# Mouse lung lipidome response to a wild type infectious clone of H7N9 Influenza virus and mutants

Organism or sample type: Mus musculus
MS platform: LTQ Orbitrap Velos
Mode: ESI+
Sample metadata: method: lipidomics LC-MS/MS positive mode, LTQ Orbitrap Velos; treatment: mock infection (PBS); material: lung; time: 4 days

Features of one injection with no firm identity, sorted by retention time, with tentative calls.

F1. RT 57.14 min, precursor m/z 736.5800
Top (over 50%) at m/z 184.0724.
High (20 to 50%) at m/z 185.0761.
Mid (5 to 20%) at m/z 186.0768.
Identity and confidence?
Tentatively the lipid PC O-32:0;O (C40H82NO8P, [M+H]+). (p = 0.83).
Annotated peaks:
184.0724 C5H15NO4P+

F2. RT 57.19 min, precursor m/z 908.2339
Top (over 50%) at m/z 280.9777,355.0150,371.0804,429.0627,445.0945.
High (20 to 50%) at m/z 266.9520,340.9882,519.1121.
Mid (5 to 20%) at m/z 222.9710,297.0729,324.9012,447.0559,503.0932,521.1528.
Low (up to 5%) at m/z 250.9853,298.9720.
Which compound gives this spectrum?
Reads as siloxane background ion. This scan alone may not settle the call. (p = 0.93)

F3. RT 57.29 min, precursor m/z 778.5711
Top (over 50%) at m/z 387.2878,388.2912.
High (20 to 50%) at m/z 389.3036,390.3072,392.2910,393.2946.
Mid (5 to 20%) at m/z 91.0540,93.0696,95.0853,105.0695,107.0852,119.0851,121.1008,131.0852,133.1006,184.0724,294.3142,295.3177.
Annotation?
The ion is C45H81NO7P+. (p = 0.97).
Annotated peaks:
91.0540 C7H7+
93.0696 C7H9+
95.0853 C7H11+
105.0695 C8H9+
107.0852 C8H11+
119.0851 C9H11+
121.1008 C9H13+
131.0852 C10H11+
133.1006 C10H13+
184.0724 C5H15NO4P+
294.3142 C20H40N+
387.2878 C25H39O3+
389.3036 C25H41O3+
392.2910 C20H43NO4P+

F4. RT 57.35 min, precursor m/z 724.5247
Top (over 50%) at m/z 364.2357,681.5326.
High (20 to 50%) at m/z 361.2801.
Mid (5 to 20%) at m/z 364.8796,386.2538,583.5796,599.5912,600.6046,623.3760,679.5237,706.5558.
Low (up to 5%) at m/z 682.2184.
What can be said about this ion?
Tentative composition C41H75NO7P+. Much of the strong signal is not assigned to this ion.

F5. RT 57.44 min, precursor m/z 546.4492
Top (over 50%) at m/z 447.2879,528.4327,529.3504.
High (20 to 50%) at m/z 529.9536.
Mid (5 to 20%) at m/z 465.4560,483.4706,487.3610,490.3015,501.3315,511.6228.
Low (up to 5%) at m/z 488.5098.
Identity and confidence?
The ion is C34H60NO4+. This scan alone may not settle the call. Much of the strong signal is not assigned to this ion.

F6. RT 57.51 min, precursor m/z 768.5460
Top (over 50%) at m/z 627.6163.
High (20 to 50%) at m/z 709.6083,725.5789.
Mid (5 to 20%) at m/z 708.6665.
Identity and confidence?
The ion is C41H80NNaO8P+. This scan alone may not settle the call. Much of the strong signal is not assigned to this ion.

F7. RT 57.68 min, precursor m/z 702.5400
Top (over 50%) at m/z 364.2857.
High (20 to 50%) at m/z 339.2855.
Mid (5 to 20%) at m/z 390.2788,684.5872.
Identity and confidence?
Tentative composition C39H77NO7P+. This scan alone may not settle the call.

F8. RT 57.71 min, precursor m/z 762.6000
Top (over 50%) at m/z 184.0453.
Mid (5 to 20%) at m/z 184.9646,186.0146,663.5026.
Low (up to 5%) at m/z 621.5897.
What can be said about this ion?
Tentative composition C42H85NO8P+. This scan alone may not settle the call.

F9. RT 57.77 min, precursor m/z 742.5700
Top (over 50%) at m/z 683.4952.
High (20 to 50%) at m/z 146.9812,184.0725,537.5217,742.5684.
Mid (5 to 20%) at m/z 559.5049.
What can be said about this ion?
Tentative composition C40H82NNaO7P+. (p = 0.71).
Annotated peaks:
146.9812 C2H5NaO4P+
537.5217 C35H69O3+
683.4952 C37H73NaO7P+ (C3H9N lost)
742.5684 C40H82NNaO7P+ precursor

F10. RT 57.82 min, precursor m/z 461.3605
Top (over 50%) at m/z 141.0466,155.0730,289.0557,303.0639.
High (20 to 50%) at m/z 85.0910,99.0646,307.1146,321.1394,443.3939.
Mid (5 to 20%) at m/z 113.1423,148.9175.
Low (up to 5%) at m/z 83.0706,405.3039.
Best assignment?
The ion is C29H49O4+. This scan alone may not settle the call. Much of the strong signal is not assigned to this ion.

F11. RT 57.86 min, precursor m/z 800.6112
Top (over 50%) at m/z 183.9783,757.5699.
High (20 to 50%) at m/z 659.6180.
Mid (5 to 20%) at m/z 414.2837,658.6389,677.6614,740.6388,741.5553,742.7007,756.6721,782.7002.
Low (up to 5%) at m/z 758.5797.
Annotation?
Probably PE 40:2, C45H86NO8P, as [M+H]+. This scan alone may not settle the call. (p = 0.70).
Annotated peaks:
757.5699 C43H82O8P+ (C2H5N lost)

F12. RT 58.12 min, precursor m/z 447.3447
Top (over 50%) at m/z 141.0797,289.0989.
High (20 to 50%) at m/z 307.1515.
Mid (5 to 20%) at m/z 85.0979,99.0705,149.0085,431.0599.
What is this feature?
Tentative composition C28H47O4+. This scan alone may not settle the call. Much of the strong signal is not assigned to this ion.

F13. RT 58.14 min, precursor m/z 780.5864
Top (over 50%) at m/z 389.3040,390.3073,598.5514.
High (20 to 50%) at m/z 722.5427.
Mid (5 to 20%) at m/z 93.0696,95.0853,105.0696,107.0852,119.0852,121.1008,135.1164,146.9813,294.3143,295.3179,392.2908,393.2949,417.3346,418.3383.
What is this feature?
The ion is C45H83NO7P+.

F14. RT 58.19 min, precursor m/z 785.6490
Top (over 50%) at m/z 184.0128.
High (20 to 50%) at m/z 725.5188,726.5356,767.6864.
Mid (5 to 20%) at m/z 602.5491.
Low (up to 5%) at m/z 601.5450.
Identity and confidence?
Probably SM 40:2;O2, C45H89N2O6P, as [M+H]+. Much of the strong signal is not assigned to this ion.

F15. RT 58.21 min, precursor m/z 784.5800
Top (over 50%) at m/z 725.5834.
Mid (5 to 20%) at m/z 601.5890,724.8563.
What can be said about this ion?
Tentative composition C44H83NO8P+. This scan alone may not settle the call. (p = 0.70).
Annotated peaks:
601.5890 C41H77O2+ (C3H6NO6P lost)
725.5834 C43H82O6P+ (CHNO2 lost)

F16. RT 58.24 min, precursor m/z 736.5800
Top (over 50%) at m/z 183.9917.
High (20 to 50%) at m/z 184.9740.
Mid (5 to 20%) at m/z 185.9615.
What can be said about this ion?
Tentative composition C40H83NO8P+. This scan alone may not settle the call. (p = 0.82).
Annotated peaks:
183.9917 C7H5O4P+•

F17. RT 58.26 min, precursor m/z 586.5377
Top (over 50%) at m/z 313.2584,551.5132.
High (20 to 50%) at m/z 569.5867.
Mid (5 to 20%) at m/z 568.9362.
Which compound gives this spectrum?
Tentative composition C35H72NO5+. This scan alone may not settle the call. Much of the strong signal is not assigned to this ion.

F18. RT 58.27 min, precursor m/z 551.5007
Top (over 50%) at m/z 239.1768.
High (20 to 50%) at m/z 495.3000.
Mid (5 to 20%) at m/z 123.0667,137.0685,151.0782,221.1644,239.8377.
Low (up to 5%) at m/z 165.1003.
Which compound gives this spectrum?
The ion is C35H67O4+. This scan alone may not settle the call.

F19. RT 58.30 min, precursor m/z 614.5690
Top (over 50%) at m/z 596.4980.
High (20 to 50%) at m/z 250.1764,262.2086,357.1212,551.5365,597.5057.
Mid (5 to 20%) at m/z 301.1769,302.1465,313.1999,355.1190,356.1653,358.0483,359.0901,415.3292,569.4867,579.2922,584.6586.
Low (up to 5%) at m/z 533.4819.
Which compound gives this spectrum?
Tentative composition C37H76NO5+. Much of the strong signal is not assigned to this ion.

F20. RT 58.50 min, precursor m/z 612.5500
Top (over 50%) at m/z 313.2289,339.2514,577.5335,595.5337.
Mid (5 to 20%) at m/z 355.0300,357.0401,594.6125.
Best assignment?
The ion is C37H74NO5+. This scan alone may not settle the call. Much of the strong signal is not assigned to this ion.

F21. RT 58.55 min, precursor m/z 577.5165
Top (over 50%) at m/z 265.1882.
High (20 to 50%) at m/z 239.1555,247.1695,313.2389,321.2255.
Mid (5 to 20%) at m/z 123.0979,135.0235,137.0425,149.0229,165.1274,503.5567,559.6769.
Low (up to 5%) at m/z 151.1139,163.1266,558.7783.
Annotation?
The ion is C37H69O4+. This scan alone may not settle the call.

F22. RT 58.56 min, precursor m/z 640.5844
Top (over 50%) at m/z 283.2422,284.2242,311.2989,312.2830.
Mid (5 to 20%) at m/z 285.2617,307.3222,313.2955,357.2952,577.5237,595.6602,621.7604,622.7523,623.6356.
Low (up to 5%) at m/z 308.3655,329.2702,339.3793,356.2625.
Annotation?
Tentative composition C39H78NO5+.

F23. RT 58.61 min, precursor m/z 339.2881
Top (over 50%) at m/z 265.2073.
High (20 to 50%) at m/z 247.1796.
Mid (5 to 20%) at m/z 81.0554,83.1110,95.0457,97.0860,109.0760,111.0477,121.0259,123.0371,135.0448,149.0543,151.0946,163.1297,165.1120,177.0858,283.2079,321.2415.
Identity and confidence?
The ion is C21H39O3+. This scan alone may not settle the call. Much of the strong signal is not assigned to this ion.

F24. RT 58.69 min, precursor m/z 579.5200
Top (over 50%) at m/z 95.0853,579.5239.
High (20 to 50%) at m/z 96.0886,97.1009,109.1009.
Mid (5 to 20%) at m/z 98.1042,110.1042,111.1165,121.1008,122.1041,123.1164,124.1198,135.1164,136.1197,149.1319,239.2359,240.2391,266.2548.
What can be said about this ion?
Low-mass fragments fit 149.1319 C11H17+, 135.1164 C10H15+, 123.1164 C9H15+, 121.1008 C9H13+, 111.1165 C8H15+, 109.1009 C8H13+, 97.1009 C7H13+, 95.0853 C7H11+. No formula scored well. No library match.

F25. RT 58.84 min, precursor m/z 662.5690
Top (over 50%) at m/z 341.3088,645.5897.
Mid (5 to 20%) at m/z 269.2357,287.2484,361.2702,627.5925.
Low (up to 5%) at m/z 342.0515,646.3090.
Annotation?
Tentative composition C41H76NO5+. Much of the strong signal is not assigned to this ion.
